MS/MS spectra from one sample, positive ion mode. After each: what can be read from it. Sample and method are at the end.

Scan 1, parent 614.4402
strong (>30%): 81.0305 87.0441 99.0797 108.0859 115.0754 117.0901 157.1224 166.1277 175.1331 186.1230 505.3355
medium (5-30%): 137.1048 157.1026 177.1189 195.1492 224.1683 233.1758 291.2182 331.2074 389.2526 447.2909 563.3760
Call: Small ions: 157.1224 C9H17O2+, 115.0754 C6H11O2+, 87.0441 C4H7O2+. No formula scored well. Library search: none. Eluted at 579 s.

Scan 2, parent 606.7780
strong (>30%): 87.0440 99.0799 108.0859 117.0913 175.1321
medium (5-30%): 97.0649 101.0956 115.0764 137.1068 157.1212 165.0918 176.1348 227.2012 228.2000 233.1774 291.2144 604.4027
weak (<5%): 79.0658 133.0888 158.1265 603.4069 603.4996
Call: Small ions: 137.1068 C8H13N2+, 117.0913 C6H13O2+, 101.0956 C6H13O+, 99.0799 C6H11O+, 97.0649 C6H9O+, 87.0440 C4H7O2+. No formula scored well. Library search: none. Eluted at 574 s.

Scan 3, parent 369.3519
strong (>30%): 109.1012 [C8H13+] 147.1158 [C11H15+] 161.1322 [C12H17+] 369.3527 [C27H45+ precursor]
medium (5-30%): 81.0691 [C6H9+] 83.0859 [C6H11+] 95.0854 [C7H11+] 97.1008 [C7H13+] 105.0690 [C8H9+] 107.0853 [C8H11+] 119.0856 [C9H11+] 121.1009 [C9H13+] 123.1177 [C9H15+] 133.1012 [C10H13+] 135.1175 [C10H15+] 149.1318 [C11H17+] 159.1156 175.1461 189.1636 [C14H21+] 217.1959 [C16H25+] 233.2255 [C17H29+] 243.2116 [C18H27+]
Call: Tentatively 5beta-cholestane-3alpha,7alpha-diol, CC(C)CCCC(C)C1CCC2C3C(O)CC4CC(O)CCC4(C)C3CCC12C or a related isomer (C27H48O2, [M+H-2H2O]+). Likely class: Steroids and steroid derivatives. Eluted at 571 s.
Ranked candidates for C27H48O2 [M+H-2H2O]+: 5-beta-cholestan-3-beta,6-beta-diol, CC(C)CCCC(C)C1CCC2C3CC(O)C4CC(O)CCC4(C)C3CCC12C (0.13); CC(C)CCCC(C)C1CCC2C3CCC4CC(O)CC(O)C4(C)C3CCC12C (0.06); 5beta-cholestane-3alpha,7alpha-diol, CC(C)CCCC(C)C1CCC2C3C(O)CC4CC(O)CCC4(C)C3CCC12C (0.05); 5alpha-Hydroxycholesterol, CC(C)CCCC(C)C1CCC2C3CCC4(O)CC(O)CCC4(C)C3CCC12C (0.05); something else (0.71)

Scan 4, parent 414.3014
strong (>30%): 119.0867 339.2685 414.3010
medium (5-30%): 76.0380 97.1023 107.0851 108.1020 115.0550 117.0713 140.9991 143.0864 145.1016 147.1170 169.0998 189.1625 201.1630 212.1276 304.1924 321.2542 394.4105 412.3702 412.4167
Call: Composition C26H40NO3+; not identified further. A better scan would help confirm this. Eluted at 570 s.

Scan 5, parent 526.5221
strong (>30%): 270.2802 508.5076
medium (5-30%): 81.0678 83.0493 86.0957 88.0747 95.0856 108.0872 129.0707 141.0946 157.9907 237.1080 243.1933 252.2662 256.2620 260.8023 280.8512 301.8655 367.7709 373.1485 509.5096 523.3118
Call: Small ions: 95.0856 C7H11+, 83.0493 C5H7O+. No formula scored well. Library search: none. Eluted at 584 s.

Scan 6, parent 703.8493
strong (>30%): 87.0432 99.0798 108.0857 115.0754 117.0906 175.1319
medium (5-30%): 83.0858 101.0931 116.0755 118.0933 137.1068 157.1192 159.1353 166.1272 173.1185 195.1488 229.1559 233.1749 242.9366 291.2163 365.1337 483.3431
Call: Small ions: 137.1068 C8H13N2+, 117.0906 C6H13O2+, 115.0754 C6H11O2+, 83.0858 C6H11+. No formula scored well. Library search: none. Eluted at 586 s.

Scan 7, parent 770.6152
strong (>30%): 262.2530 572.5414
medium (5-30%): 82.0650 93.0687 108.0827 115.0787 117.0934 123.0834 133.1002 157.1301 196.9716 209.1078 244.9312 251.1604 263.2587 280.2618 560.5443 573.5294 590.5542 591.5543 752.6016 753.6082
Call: Likely formula C44H83NO9 ([M+H]+, ion C44H84NO9+). Eluted at 574 s.

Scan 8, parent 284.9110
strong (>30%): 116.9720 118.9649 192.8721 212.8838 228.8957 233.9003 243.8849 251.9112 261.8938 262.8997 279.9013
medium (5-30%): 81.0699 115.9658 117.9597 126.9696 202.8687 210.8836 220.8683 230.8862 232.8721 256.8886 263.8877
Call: Reads as inorganic or metal-containing ion. Eluted at 575 s.

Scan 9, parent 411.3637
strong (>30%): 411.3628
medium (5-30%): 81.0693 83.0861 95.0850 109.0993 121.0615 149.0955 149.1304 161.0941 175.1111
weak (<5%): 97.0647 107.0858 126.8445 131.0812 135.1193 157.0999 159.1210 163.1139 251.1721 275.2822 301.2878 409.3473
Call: Ion formula probably C29H47O+. A better scan would help confirm this. Eluted at 573 s.

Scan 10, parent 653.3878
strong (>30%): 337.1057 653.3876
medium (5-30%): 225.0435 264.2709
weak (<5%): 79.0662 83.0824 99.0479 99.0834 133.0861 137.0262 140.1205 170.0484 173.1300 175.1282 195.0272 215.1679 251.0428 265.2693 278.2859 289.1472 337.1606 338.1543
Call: Small ions: 133.0861 C6H13O3+. No formula scored well. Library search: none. Eluted at 585 s.

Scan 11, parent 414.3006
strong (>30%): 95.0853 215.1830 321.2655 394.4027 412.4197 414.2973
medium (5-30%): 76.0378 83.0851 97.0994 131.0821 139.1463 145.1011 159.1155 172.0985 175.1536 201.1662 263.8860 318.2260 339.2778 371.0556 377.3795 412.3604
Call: Small ions: 145.1011 C11H13+, 95.0853 C7H11+, 83.0851 C6H11+. No formula scored well. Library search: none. Eluted at 569 s.

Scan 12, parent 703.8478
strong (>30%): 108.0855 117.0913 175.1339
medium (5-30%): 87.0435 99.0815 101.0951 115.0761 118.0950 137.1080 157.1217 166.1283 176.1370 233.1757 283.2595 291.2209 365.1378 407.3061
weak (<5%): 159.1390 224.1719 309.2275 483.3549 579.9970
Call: Small ions: 117.0913 C6H13O2+, 87.0435 C4H7O2+. No formula scored well. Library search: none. Eluted at 581 s.

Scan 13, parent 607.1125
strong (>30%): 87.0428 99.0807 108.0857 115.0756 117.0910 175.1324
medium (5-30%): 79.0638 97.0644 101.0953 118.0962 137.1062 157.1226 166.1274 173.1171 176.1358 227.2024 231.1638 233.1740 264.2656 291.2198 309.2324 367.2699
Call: Small ions: 173.1171 C9H17O3+, 157.1226 C9H17O2+, 117.0910 C6H13O2+, 115.0756 C6H11O2+, 99.0807 C6H11O+, 97.0644 C6H9O+. No formula scored well. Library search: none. Eluted at 578 s.

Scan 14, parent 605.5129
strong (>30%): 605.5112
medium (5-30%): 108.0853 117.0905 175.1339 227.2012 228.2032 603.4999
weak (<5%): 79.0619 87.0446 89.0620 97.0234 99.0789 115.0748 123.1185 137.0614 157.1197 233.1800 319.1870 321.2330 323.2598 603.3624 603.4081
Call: Ion formula probably C36H70NaO5+. This ion alone may not settle the call. Eluted at 571 s.

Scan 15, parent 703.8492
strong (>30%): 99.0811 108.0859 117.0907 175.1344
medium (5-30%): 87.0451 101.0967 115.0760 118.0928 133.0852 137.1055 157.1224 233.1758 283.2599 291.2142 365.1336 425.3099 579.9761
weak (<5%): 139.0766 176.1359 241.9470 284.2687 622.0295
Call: Small ions: 157.1224 C9H17O2+, 117.0907 C6H13O2+. No formula scored well. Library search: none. Eluted at 585 s.

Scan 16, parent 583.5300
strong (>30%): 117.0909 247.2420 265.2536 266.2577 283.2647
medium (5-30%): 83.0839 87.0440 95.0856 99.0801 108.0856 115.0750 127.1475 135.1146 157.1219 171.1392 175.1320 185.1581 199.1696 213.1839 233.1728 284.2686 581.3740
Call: Likely formula C36H70O5 ([M+H]+, ion C36H71O5+). Eluted at 568 s.

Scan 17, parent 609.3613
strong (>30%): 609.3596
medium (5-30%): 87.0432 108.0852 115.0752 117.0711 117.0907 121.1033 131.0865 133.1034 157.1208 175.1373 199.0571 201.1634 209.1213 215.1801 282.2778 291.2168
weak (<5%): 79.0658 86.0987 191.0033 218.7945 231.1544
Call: Small ions: 117.0907 C6H13O2+, 115.0752 C6H11O2+. No formula scored well. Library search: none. Eluted at 586 s.

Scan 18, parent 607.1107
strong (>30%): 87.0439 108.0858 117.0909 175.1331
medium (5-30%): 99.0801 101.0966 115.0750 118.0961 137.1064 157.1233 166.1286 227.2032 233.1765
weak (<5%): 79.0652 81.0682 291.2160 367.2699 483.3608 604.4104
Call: Small ions: 117.0909 C6H13O2+, 115.0750 C6H11O2+, 101.0966 C6H13O+, 99.0801 C6H11O+, 87.0439 C4H7O2+. No formula scored well. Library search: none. Eluted at 578 s.

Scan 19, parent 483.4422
strong (>30%): 83.0859 [C6H11+] 97.1012 [C7H13+] 149.1326 [C11H17+] 183.1774 201.1848 [C12H25O2+] 265.2516 [C18H33O+] 266.2561
medium (5-30%): 81.0692 [C6H9+] 85.1024 95.0855 [C7H11+] 101.0591 [C5H9O2+] 109.0999 121.1022 135.1164 [C10H15+] 140.1188 169.0060 181.1577 [C12H21O+] 191.1810 195.1791 247.2437 251.1206 447.4160
Call: Likely formula C30H58O4 ([M+H]+, ion C30H59O4+). A better scan would help confirm this. Eluted at 574 s.
Ranked candidates for C30H58O4 [M+H]+: 10-dodecanoyloxyoctadecanoic acid, CCCCCCCCCCCC(=O)OC(CCCCCCCC)CCCCCCCCC(=O)O (0.15); 12-dodecanoyloxyoctadecanoic acid, CCCCCCCCCCCC(=O)OC(CCCCCC)CCCCCCCCCCC(=O)O (0.07); 11-dodecanoyloxyoctadecanoic acid, CCCCCCCCCCCC(=O)OC(CCCCCCC)CCCCCCCCCC(=O)O (0.04); FAHFA 30:0, CCCCCCCCCCCC(=O)OC(CCCCCCCCC)CCCCCCCC(=O)O (0.03); 13-dodecanoyloxyoctadecanoic acid, CCCCCCCCCCCC(=O)OC(CCCCC)CCCCCCCCCCCC(=O)O (0.03); something else (0.68)

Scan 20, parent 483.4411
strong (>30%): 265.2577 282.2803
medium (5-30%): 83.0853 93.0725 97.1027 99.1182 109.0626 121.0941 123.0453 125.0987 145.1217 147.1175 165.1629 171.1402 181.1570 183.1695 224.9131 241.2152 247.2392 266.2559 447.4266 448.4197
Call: Likely formula C30H58O4 ([M+H]+, ion C30H59O4+). Some main peaks are unassigned, so the spectrum may be mixed. Eluted at 578 s.

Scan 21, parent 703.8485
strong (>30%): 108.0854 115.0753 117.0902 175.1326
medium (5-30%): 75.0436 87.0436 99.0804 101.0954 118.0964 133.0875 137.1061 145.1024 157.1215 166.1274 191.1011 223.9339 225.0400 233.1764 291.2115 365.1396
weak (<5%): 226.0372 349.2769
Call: Small ions: 115.0753 C6H11O2+, 99.0804 C6H11O+, 87.0436 C4H7O2+, 75.0436 C3H7O2+. No formula scored well. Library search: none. Eluted at 583 s.

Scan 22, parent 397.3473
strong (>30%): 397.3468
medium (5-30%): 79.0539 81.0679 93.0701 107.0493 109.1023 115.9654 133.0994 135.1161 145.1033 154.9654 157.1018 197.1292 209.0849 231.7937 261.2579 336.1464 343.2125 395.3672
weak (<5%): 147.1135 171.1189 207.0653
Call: Likely formula C28H44O ([M+H]+, ion C28H45O+). Eluted at 567 s.

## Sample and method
Organism or sample type: Homo sapiens
Acquired on: maXis
Study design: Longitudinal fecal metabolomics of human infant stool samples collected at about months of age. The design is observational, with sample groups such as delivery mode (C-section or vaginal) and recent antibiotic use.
Treatment: antibiotic use within <6 months
Material: stool
Extract: 90% EtOH
Clinical group: vaginal birth
Study: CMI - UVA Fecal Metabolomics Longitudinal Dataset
Keywords: CMI, GNPS, Fecal, Metabolomics
